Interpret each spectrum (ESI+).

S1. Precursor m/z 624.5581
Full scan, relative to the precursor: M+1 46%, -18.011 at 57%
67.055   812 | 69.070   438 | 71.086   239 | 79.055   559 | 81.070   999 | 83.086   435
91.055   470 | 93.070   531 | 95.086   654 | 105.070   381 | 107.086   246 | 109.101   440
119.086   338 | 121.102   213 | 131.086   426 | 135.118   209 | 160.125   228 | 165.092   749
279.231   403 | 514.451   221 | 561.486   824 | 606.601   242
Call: Tentative composition C38H74NO5+. The call may need more than this one scan. tR 73 s. CE 40.
Peak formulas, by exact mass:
- 67.055: C5H7+
- 69.070: C5H9+
- 71.086: C5H11+
- 79.055: C6H7+
- 81.070: C6H9+
- 83.086: C6H11+
- 91.055: C7H7+
- 93.070: C7H9+
- 95.086: C7H11+
- 105.070: C8H9+
- 107.086: C8H11+
- 109.101: C8H13+
- 119.086: C9H11+
- 121.102: C9H13+
- 131.086: C10H11+
- 135.118: C10H15+
- 160.125: C12H16+•
- 165.092: C10H13O2+

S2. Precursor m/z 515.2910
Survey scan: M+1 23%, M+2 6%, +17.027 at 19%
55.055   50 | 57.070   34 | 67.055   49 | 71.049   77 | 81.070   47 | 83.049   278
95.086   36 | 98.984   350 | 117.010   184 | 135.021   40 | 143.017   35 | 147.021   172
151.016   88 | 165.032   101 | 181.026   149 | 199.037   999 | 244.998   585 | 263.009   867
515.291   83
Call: Tentative formulas, best first: C23H49O8P2+ (score 0.82, explains 95%). If right, neutral C23H48O8P2, [M+H]+. Under C23H49O8P2+: fragment formulas: 263.009 C5H13O8P2+, 244.998 C5H11O7P2+, 181.026 C5H10O5P+, 165.032 C5H10O4P+, 151.016 C4H8O4P+, 147.021 C5H8O3P+, 135.021 C4H8O3P+, 98.984 H4O4P+, 83.049 C5H7O+, 81.070 C6H9+, 71.049 C4H7O+, 67.055 C5H7+, 55.055 C4H7+. tR 74 s. CE 40.

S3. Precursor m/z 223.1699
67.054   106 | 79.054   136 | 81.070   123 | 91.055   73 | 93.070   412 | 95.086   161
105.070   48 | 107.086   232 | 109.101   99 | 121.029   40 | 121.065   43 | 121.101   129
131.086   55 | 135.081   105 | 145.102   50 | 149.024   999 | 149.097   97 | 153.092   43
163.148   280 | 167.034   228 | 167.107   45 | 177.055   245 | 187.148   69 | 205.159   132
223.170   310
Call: The ion is C14H23O2+. The spectrum may be mixed. tR 74 s. CE 40.
Peak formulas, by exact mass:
- 67.054: C5H7+
- 79.054: C6H7+
- 81.070: C6H9+
- 91.055: C7H7+
- 93.070: C7H9+
- 95.086: C7H11+
- 105.070: C8H9+
- 107.086: C8H11+
- 109.101: C8H13+
- 121.065: C8H9O+
- 121.101: C9H13+
- 135.081: C9H11O+ (C5H12O lost)
- 145.102: C11H13+ (C3H10O2 lost)
- 149.097: C10H13O+ (C4H10O lost)
- 153.092: C9H13O2+ (C5H10 lost)
- 163.148: C12H19+ (C2H4O2 lost)
- 167.107: C10H15O2+ (C4H8 lost)
- 187.148: C14H19+ (2 H2O lost)
- 205.159: C14H21O+ (H2O lost)
- 223.170: precursor

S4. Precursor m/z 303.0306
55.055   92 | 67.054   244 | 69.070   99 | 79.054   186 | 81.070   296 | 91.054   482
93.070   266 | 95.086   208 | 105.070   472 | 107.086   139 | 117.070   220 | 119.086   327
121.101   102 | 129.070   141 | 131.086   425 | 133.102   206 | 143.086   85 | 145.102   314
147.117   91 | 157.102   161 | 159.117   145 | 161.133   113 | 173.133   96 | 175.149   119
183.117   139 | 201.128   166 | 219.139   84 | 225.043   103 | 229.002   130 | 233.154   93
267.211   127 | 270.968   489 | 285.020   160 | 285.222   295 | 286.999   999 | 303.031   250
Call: Fragments with one fitting formula: 129.070 C10H9+, 117.070 C9H9+, 95.086 C7H11+, 93.070 C7H9+, 91.054 C7H7+, 81.070 C6H9+, 79.054 C6H7+, 69.070 C5H9+, 67.054 C5H7+, 55.055 C4H7+. Often a marker: 91.054 (benzyl or tropylium); isomers are possible. The spectrum may be mixed. tR 75 s. CE 40.

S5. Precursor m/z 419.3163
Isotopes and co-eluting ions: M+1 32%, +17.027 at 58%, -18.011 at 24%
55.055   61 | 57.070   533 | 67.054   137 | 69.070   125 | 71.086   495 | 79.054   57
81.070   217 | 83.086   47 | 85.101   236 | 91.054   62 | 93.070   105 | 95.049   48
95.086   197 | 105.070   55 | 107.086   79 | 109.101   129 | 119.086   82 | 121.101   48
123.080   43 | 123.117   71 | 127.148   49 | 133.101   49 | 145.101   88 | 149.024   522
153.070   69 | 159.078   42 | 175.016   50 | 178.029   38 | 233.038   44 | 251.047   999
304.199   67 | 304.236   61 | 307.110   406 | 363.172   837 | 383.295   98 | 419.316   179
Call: C26H43O4+; most likely C26H42O4 as [M+H]+. No structure assigned. Class: Benzene and substituted derivatives. tR 75 s. CE 40.
Peak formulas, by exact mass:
- 55.055: C4H7+
- 57.070: C4H9+
- 67.054: C5H7+
- 69.070: C5H9+
- 71.086: C5H11+
- 79.054: C6H7+
- 81.070: C6H9+
- 83.086: C6H11+
- 85.101: C6H13+
- 91.054: C7H7+
- 93.070: C7H9+
- 95.049: C6H7O+
- 95.086: C7H11+
- 105.070: C8H9+
- 107.086: C8H11+
- 109.101: C8H13+
- 119.086: C9H11+
- 121.101: C9H13+
- 123.080: C8H11O+
- 123.117: C9H15+
- 127.148: C9H19+
- 133.101: C10H13+
- 145.101: C11H13+
- 149.024: C8H5O3+
- 153.070: C12H9+
- 383.295: C26H39O2+ (2 H2O lost)
- 419.316: precursor
Chance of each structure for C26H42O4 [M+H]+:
- Diisononyl phthalate, CC(C)CCCCCCOC(=O)c1ccccc1C(=O)OCCCCCCC(C)C: 30%
- Maxacalcitol, C=C1C(=CC=C2CCCC3(C)C2CCC3C(C)OCCC(C)(C)O)CC(O)CC1O: 9%
- Octyl decyl phthalate, CCCCCCCCCCOC(=O)c1ccccc1C(=O)OCCCCCCCC: 5%
- Dinonyl phthalate, CCCCCCCCCOC(=O)c1ccccc1C(=O)OCCCCCCCCC: 4%
- Bis(3,5,5-trimethylhexyl) phthalate, CC(CCOC(=O)c1ccccc1C(=O)OCCC(C)CC(C)(C)C)CC(C)(C)C: 4%
- none of these: 48%

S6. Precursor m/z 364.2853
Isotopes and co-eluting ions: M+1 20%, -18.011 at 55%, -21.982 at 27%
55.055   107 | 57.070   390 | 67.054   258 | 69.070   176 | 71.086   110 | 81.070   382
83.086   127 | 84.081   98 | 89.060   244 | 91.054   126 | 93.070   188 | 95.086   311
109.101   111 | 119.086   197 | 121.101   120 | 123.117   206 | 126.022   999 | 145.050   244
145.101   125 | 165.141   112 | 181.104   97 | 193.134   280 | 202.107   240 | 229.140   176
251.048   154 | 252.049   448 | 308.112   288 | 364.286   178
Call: Tentative composition C22H38NO3+. The call may need more than this one scan. tR 75 s. CE 40.
Peak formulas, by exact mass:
- 55.055: C4H7+
- 57.070: C4H9+
- 67.054: C5H7+
- 69.070: C5H9+
- 71.086: C5H11+
- 81.070: C6H9+
- 83.086: C6H11+
- 91.054: C7H7+
- 93.070: C7H9+
- 95.086: C7H11+
- 109.101: C8H13+
- 119.086: C9H11+
- 121.101: C9H13+
- 123.117: C9H15+
- 145.101: C11H13+
- 364.286: precursor

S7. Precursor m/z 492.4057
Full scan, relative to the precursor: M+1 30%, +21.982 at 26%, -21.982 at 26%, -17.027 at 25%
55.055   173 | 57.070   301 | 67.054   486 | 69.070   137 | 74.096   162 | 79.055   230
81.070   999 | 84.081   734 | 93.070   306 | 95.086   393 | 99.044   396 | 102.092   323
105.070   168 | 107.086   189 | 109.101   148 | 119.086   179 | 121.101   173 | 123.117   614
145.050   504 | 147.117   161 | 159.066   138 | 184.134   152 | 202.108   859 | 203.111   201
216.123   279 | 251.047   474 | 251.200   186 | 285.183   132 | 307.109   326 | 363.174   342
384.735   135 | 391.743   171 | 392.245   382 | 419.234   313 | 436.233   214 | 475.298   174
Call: Tentative composition C30H54NO4+. tR 76 s. CE 40.
Peak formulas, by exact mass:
- 55.055: C4H7+
- 57.070: C4H9+
- 67.054: C5H7+
- 69.070: C5H9+
- 79.055: C6H7+
- 81.070: C6H9+
- 93.070: C7H9+
- 95.086: C7H11+
- 99.044: C5H7O2+
- 105.070: C8H9+
- 107.086: C8H11+
- 109.101: C8H13+
- 119.086: C9H11+
- 121.101: C9H13+
- 123.117: C9H15+
- 145.050: C6H9O4+
- 147.117: C11H15+
- 159.066: C7H11O4+
- 184.134: C10H18NO2+
- 202.108: C9H16NO4+
- 216.123: C10H18NO4+
- 251.200: C16H27O2+

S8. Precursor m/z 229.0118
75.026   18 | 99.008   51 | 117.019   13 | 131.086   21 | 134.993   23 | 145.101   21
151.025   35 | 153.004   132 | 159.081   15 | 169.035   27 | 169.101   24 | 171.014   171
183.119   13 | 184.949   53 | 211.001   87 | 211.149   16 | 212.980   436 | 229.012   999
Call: Neutral losses: H2O to 211.001. Tentative formulas, best first: C5H10O8P+ (score 0.86, explains 64%). Under C5H10O8P+: fragment formulas: 212.980 C4H6O8P+, 211.001 C5H8O7P+, 184.949 C2H2O8P+, 99.008 C4H3O3+. tR 76 s. CE 40.

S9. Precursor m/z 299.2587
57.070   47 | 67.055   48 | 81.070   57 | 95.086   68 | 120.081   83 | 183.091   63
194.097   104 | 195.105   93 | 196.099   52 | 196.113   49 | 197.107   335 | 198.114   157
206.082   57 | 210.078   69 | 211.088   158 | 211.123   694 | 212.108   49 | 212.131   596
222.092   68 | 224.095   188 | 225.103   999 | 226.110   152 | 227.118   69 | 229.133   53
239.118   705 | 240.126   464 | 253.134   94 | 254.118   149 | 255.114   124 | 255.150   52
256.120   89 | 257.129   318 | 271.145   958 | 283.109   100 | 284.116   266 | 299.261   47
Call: Tentative composition C18H35O3+. Another ion of the same compound would help confirm this. The spectrum may be mixed. tR 76 s. CE 40.

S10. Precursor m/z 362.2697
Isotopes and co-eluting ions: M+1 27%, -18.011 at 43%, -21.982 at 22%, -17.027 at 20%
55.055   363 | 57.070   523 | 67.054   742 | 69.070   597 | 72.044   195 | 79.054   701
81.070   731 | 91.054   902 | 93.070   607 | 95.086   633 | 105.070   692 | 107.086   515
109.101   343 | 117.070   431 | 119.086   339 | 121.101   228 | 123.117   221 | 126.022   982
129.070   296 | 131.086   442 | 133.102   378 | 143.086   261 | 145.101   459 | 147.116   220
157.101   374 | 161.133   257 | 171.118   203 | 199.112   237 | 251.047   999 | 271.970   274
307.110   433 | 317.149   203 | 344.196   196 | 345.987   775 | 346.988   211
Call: The ion is C22H36NO3+. tR 76 s. CE 40.
Peak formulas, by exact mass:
- 55.055: C4H7+
- 57.070: C4H9+
- 67.054: C5H7+
- 69.070: C5H9+
- 72.044: C3H6NO+
- 79.054: C6H7+
- 81.070: C6H9+
- 91.054: C7H7+
- 93.070: C7H9+
- 95.086: C7H11+
- 105.070: C8H9+
- 107.086: C8H11+
- 109.101: C8H13+
- 117.070: C9H9+
- 119.086: C9H11+
- 121.101: C9H13+
- 123.117: C9H15+
- 129.070: C10H9+
- 131.086: C10H11+
- 133.102: C10H13+
- 143.086: C11H11+
- 145.101: C11H13+
- 147.116: C11H15+
- 157.101: C12H13+
- 161.133: C12H17+
- 171.118: C13H15+
- 199.112: C14H15O+

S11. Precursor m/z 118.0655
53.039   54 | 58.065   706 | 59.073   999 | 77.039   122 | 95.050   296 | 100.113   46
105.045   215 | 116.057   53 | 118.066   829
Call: The ion is C8H8N+. The spectrum may be mixed. tR 77 s. CE 40.

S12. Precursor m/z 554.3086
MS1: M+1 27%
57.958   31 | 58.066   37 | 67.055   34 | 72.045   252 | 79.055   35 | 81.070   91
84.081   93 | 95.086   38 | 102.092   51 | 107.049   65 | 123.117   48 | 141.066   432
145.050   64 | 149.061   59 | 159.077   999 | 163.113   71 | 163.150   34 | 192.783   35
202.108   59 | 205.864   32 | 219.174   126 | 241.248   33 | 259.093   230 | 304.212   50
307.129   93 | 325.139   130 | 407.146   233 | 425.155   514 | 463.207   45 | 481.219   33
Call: Fragments with one fitting formula: 163.113 C11H15O+, 159.077 C6H11N2O3+, 145.050 C6H9O4+, 141.066 C6H9N2O2+, 107.049 C7H7O+, 102.092 C5H12NO+, 84.081 C5H10N+, 81.070 C6H9+, 72.045 C3H6NO+. Tentative formulas, best first: C27H44N3O9+ (score 0.27, explains 91%). tR 77 s. CE 40.

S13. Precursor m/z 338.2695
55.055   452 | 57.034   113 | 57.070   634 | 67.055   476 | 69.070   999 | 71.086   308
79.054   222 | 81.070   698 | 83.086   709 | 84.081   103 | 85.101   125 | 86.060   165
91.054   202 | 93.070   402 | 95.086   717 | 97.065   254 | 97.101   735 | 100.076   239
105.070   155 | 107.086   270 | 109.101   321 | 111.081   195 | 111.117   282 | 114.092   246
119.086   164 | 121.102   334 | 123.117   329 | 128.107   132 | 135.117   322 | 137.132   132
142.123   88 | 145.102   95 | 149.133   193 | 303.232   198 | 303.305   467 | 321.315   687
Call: The ion is C20H36NO3+. This scan alone may not settle the call. The spectrum may be mixed. tR 77 s. CE 40.
Peak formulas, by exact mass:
- 55.055: C4H7+
- 57.034: C3H5O+
- 57.070: C4H9+
- 67.055: C5H7+
- 69.070: C5H9+
- 71.086: C5H11+
- 79.054: C6H7+
- 81.070: C6H9+
- 83.086: C6H11+
- 85.101: C6H13+
- 91.054: C7H7+
- 93.070: C7H9+
- 95.086: C7H11+
- 97.065: C6H9O+
- 97.101: C7H13+
- 105.070: C8H9+
- 107.086: C8H11+
- 109.101: C8H13+
- 111.081: C7H11O+
- 111.117: C8H15+
- 119.086: C9H11+
- 121.102: C9H13+
- 123.117: C9H15+
- 135.117: C10H15+
- 137.132: C10H17+
- 145.102: C11H13+
- 149.133: C11H17+
- 303.232: C20H31O2+ (H2O + NH3 lost)

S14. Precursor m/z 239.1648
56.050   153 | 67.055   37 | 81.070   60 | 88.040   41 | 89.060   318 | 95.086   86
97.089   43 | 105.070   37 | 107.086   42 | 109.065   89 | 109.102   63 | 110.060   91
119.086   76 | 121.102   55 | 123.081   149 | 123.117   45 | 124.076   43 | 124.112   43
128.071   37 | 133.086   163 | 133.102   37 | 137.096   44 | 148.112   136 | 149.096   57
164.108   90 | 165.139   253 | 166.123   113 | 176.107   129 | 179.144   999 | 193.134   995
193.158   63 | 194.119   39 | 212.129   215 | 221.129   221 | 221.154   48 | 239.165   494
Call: C14H23O3+; most likely C14H22O3 as [M+H]+. No structure assigned. The spectrum may be mixed. tR 78 s. CE 40.

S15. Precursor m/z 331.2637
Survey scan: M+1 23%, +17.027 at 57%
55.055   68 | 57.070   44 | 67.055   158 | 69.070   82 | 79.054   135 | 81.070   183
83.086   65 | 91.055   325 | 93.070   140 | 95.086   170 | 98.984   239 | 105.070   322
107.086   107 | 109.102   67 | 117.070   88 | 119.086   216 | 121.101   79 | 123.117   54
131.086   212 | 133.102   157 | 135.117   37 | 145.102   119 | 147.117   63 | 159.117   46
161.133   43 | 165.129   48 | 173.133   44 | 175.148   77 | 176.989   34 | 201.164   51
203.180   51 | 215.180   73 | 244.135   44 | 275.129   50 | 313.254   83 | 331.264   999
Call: C22H35O2+; most likely C22H34O2 as [M+H]+. No structure assigned. Class: Fatty Acyls. tR 78 s. CE 40.
Peak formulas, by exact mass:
- 55.055: C4H7+
- 57.070: C4H9+
- 67.055: C5H7+
- 69.070: C5H9+
- 79.054: C6H7+
- 81.070: C6H9+
- 83.086: C6H11+
- 91.055: C7H7+
- 93.070: C7H9+
- 95.086: C7H11+
- 105.070: C8H9+
- 107.086: C8H11+
- 109.102: C8H13+
- 117.070: C9H9+
- 119.086: C9H11+
- 121.101: C9H13+
- 123.117: C9H15+
- 131.086: C10H11+
- 133.102: C10H13+
- 135.117: C10H15+
- 145.102: C11H13+
- 147.117: C11H15+
- 159.117: C12H15+
- 161.133: C12H17+
- 165.129: C11H17O+
- 173.133: C13H17+
- 175.148: C13H19+
- 201.164: C15H21+
- 203.180: C15H23+
- 215.180: C16H23+
- 313.254: C22H33O+ (H2O lost)
- 331.264: precursor

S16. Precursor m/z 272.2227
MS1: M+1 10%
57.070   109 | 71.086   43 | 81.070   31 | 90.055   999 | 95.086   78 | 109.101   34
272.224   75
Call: Likely 2-(dodecanoylamino)propanoic acid, CCCCCCCCCCCC(=O)NC(C)C(=O)O or a close isomer (C15H29NO3, [M+H]+). Class: Carboxylic acids and derivatives. tR 78 s. CE 40.
Peak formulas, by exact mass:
- 57.070: C4H9+
- 71.086: C5H11+
- 90.055: C3H8NO2+
- 95.086: C7H11+
- 272.224: precursor
Chance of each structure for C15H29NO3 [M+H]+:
- 2-(dodecanoylamino)propanoic acid, CCCCCCCCCCCC(=O)NC(C)C(=O)O: 40%
- N-Dodecanoyl-N-methylglycine, CCCCCCCCCCCC(=O)N(C)CC(=O)O: 17%
- none of these: 43%

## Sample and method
Instrument: Thermo Q Exactive HF-X Orbitrap
Preparation in this study: Serum extracted with 10 volumes ice-cold 80% methanol with 13C6-hippuric acid internal standard; HILIC (SeQuant ZIC-pHILIC) LC-MS on Q Exactive HF-X, full MS with polarity switching; pooled QC with data-dependent MS/MS.
Method: positive ion data-dependent MS/MS
Run type: pooled QC
This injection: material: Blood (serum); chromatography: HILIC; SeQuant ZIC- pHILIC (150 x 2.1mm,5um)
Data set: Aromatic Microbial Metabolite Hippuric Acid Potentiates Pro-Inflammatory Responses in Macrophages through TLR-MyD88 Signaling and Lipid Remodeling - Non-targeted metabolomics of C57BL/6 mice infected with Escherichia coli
